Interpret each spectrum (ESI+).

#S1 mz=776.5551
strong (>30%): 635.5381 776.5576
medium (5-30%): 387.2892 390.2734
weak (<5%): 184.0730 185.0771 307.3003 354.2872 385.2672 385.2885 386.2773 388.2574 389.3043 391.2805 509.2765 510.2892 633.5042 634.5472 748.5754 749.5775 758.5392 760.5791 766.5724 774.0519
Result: Precursor loses C2H8NO4P to 635.5381. Ion formula C45H79NO7P+; adduct and structure open. Elutes at 6.7 min.

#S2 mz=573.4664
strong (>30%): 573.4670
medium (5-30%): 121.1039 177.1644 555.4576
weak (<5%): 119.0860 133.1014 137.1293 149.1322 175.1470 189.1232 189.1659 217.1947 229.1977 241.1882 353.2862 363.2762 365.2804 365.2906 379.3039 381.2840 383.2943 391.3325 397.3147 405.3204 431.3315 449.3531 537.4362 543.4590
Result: Precursor loses H2O to 555.4576. Peaks explained: 555.4576 C40H59O+, 383.2943 C26H39O2+, 353.2862 C25H37O+, 177.1644 C13H21+. Ion formula probably C40H61O2+. Likely class: Prenol lipids. (p = 0.57). Elutes at 6.9 min.
Candidates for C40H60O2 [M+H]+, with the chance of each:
- Kitol, CC(C=CC1=C(C)CCCC1(C)C)=CC=CC1(C)C(C=C(C)C=CC2=C(C)CCCC2(C)C)C=C(C)C(CO)C1CO (0.16)
- CC(C)=CCCC(C)CC=CC(C)=CC=CC(C)=CC=CC=C(C)C=CC=C(C)C=CC(O)C(C)(O)CCC=C(C)C (0.04)
- none of these (0.80)

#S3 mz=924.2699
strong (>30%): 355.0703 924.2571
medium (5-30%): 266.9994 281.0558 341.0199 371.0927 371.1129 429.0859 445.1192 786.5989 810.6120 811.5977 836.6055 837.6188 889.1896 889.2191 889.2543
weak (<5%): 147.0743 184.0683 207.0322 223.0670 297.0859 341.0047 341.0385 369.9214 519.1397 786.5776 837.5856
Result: Likely siloxane background ion. This scan alone may not settle the call. (p = 0.93). Elutes at 6.7 min.

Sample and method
Organism: Homo sapiens
Study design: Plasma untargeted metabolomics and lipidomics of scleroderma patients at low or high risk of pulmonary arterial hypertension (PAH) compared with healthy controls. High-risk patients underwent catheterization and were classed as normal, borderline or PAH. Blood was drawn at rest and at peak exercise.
Sample metadata: material: plasma; method: reversed-phase LC-MS, positive mode, QTOF; treatment: peak exercise; clinical group: healthy control
Study: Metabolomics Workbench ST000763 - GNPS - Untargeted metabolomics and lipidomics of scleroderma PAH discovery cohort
